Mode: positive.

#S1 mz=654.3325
strong (>30%): 637.3068 [C33H51O8P2+] 57.0708 [C4H9+] 83.0499 [C5H7O+] 337.0243 [C11H15O8P2+]
medium (5-30%): 525.1825 [C25H35O8P2+] 147.1171 [C11H15+] 581.2457 [C29H43O8P2+] 393.0875 [C15H23O8P2+] 654.3358 [C33H54NO8P2+ (precursor)] 469.1201 [C21H27O8P2+]
Annotation?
Tentatively CC(C)(C)c1ccc(OP2(=O)OCC3(CO2)COP(=O)(Oc2ccc(C(C)(C)C)cc2C(C)(C)C)OC3)c(C(C)(C)C)c1 (C33H50O8P2, [M+NH4]+). Observed at 841 s.
Candidates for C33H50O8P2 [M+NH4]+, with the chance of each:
CC(C)(C)c1ccc(OP2(=O)OCC3(CO2)COP(=O)(Oc2ccc(C(C)(C)C)cc2C(C)(C)C)OC3)c(C(C)(C)C)c1: 0.50
other: 0.50

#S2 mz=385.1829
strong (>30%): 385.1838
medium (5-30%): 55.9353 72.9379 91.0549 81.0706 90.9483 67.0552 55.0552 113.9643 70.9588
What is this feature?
No confident formula. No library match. Observed at 843 s.

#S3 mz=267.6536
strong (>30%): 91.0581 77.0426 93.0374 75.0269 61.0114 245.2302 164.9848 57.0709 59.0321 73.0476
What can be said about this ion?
No confident formula. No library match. Observed at 844 s.

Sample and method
Species: Mus musculus
Acquired on: Q Exactive
Preparation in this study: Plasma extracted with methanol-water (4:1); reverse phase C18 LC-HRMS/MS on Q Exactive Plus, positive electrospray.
Method: C18 positive, Q Exactive Plus
Health: healthy
Extract: methanol-water (4:1)
Treatment: control diet
Strain: C57Bl/6j
Material: blood plasma
Project: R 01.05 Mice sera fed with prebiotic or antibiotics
